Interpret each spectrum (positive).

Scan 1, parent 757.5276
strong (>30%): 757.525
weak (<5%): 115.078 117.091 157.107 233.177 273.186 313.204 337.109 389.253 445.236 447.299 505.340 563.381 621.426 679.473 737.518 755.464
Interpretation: Tentative composition C42H75N2NaO6P+. This ion alone may not settle the call. Estimated probability 0.87. Retention time: 563 s.

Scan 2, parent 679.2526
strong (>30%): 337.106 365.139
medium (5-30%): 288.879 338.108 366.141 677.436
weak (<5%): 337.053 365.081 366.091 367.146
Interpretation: Formula candidates: C40H39O10+ 0.23. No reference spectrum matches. Retention time: 646 s.

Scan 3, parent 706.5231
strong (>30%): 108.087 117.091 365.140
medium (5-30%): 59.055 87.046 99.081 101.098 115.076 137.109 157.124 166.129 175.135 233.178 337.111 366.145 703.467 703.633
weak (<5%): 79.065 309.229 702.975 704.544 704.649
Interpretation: Tentative composition C41H73NO6P+. This ion alone may not settle the call. Retention time: 552 s.

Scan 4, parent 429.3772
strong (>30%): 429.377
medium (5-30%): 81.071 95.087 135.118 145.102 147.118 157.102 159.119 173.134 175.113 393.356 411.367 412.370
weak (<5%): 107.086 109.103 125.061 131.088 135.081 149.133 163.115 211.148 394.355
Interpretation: Losses from the precursor: H2O to 411.367, 2 H2O to 393.356. Tentatively CCC(CCC(C)C1CCC2C3C(=O)C=C4CC(O)CCC4(C)C3CCC12C)C(C)C or a related isomer (C29H48O2, [M+H]+). Class: Steroids and steroid derivatives. Estimated probability 0.50. Retention time: 564 s.
Possible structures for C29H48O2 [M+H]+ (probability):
- 0.24 CCC(CCC(C)C1CCC2C3C(=O)C=C4CC(O)CCC4(C)C3CCC12C)C(C)C
- 0.10 6alpha-hydroxystigmast-4-en-3-one, CCC(CCC(C)C1CCC2C3CC(O)C4=CC(=O)CCC4(C)C3CCC12C)C(C)C
- 0.05 CCC(CCC(C)C1CCC2C3C(C=O)=C4CC(O)CCC4(C)C3CCC12C)C(C)C
- 0.61 other

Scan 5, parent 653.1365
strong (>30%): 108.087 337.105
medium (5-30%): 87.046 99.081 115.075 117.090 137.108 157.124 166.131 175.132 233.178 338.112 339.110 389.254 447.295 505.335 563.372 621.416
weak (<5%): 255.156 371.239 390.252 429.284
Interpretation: Fragments with one fitting formula: 137.108 C8H13N2+, 87.046 C4H7O2+. No confident formula. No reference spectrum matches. Retention time: 672 s.

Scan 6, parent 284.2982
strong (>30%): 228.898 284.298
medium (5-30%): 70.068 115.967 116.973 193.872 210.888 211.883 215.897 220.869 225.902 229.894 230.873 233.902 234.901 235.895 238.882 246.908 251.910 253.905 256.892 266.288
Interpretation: Reads as inorganic or metal-containing ion. Estimated probability 0.80. Retention time: 554 s.

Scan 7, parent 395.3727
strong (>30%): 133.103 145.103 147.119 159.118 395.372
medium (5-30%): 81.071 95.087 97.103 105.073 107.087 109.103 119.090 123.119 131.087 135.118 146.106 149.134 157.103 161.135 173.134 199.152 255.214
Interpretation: Tentative composition C29H47+. Class: Steroids and steroid derivatives. A better scan would help confirm this. Estimated probability 0.85. Retention time: 554 s.
Possible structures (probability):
- 0.13 Ikshusterol, CCC(CCC(C)C1CCC2C3C(O)C=C4CC(O)CCC4(C)C3CCC12C)C(C)C as [M+H-2H2O]+
- 0.03 Stigmast-4-ene-3,6-diol, CCC(CCC(C)C1CCC2C3CC(O)C4=CC(O)CCC4(C)C3CCC12C)C(C)C as [M+H-2H2O]+
- 0.03 CCC(CCC(C)C1CCC2C3C=CC4=CC=CCC4(C)C3CCC12C)C(C)C as [M+H]+
- 0.81 other

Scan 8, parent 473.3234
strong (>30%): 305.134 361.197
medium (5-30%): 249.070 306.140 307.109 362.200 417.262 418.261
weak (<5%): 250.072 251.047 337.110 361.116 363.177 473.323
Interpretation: Losses from the precursor: C4H8 to 417.262. Tentative composition C29H46O3P+. A better scan would help confirm this. Estimated probability 0.64. Retention time: 556 s.
Possible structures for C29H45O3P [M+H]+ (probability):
- 0.13 CC(C)(C)c1ccc(OP(C)(=O)Oc2ccc(C(C)(C)C)cc2C(C)(C)C)c(C(C)(C)C)c1
- 0.07 bis(2,4-ditert-butylphenyl) methyl phosphite, COP(Oc1ccc(C(C)(C)C)cc1C(C)(C)C)Oc1ccc(C(C)(C)C)cc1C(C)(C)C
- 0.06 Cc1cc(C(C)(C)C)c(OP(O)Oc2ccc(C(C)(C)C)cc2C(C)(C)C)c(C(C)(C)C)c1
- 0.74 other

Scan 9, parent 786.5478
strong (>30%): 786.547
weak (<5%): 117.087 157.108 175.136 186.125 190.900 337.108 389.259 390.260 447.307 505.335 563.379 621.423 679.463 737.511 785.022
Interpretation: Tentatively the lipid PC O-36:6 (C44H78NO7P, [M+Na]+). This ion alone may not settle the call. Estimated probability 0.66. Retention time: 574 s.

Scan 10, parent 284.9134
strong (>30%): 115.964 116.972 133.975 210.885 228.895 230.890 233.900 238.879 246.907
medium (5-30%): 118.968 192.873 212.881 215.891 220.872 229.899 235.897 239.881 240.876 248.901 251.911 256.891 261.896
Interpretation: Reads as inorganic or metal-containing ion. Estimated probability 0.80. Retention time: 610 s.

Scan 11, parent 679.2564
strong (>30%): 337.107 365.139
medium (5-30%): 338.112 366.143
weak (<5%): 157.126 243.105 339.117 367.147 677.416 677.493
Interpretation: Formula candidates: C33H43O15+ 0.29; C31H44NaO15+ 0.11; C40H39O10+ 0.09. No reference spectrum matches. Retention time: 583 s.

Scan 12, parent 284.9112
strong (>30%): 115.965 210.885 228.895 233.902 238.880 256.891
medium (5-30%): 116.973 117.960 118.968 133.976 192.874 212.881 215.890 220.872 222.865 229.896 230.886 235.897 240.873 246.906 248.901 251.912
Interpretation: Reads as inorganic or metal-containing ion. Estimated probability 0.80. Retention time: 644 s.

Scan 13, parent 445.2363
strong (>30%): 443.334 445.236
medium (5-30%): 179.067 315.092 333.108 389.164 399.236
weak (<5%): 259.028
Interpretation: Tentative composition C20H39NaO7P+. A better scan would help confirm this. Some main peaks are unassigned, so the spectrum may be mixed. Retention time: 696 s.

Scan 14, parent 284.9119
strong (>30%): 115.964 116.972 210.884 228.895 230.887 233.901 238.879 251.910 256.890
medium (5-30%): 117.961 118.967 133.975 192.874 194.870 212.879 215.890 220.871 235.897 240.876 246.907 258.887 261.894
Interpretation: Reads as inorganic or metal-containing ion. Estimated probability 0.80. Retention time: 674 s.

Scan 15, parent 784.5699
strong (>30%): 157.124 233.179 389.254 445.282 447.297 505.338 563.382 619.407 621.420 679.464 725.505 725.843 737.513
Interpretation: Tentative composition C44H83NO6PS+. A better scan would help confirm this. Estimated probability 0.69. Retention time: 579 s.

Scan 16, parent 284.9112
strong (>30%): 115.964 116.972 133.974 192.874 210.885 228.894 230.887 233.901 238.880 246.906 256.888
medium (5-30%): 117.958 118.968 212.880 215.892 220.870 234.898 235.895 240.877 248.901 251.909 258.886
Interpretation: Reads as inorganic or metal-containing ion. Estimated probability 0.80. Retention time: 705 s.

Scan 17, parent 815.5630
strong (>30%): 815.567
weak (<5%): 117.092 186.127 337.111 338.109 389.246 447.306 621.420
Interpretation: Tentative composition C46H81NaO8P+. This ion alone may not settle the call. Estimated probability 0.74. Retention time: 584 s.

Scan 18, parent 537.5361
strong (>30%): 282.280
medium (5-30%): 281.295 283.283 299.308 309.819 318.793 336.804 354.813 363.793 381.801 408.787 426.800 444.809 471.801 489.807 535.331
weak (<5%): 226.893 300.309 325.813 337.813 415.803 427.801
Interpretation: Tentatively N-[2-(hexadecanoylamino)ethyl]hexadecanamide, CCCCCCCCCCCCCCCC(=O)NCCNC(=O)CCCCCCCCCCCCCCC or a related isomer (C34H68N2O2, [M+H]+). Class: Fatty Acyls. Estimated probability 0.65. Retention time: 678 s.
Possible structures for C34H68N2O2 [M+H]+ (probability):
- 0.65 N-[2-(hexadecanoylamino)ethyl]hexadecanamide, CCCCCCCCCCCCCCCC(=O)NCCNC(=O)CCCCCCCCCCCCCCC
- 0.35 other

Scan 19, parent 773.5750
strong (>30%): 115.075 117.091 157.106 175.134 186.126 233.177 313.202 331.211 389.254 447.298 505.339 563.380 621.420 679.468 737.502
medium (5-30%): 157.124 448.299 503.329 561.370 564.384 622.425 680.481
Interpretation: Fragments with one fitting formula: 157.124 C9H17O2+. No confident formula. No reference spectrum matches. Retention time: 577 s.

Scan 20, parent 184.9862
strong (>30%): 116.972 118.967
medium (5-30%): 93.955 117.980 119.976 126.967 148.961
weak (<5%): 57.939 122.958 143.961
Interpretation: Reads as inorganic or metal-containing ion. Estimated probability 0.80. Retention time: 704 s.

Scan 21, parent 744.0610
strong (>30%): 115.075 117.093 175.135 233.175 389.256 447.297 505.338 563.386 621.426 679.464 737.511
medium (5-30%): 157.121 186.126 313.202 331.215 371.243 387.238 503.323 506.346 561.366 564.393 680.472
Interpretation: Fragments with one fitting formula: 117.093 C6H13O2+. No confident formula. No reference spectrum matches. Retention time: 565 s.

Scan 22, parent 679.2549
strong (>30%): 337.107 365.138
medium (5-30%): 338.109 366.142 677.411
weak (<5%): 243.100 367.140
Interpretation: Formula candidates: C40H39O10+ 0.12. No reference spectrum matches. Retention time: 616 s.

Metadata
Organism: Homo sapiens
Mass spectrometer: maXis
Preparation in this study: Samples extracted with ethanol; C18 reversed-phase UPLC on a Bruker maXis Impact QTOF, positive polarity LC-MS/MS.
Method: C18 RP-UPLC maXis Impact positive mode
Clinical group: healthy late preterm infant
Material: skin swab
Keywords: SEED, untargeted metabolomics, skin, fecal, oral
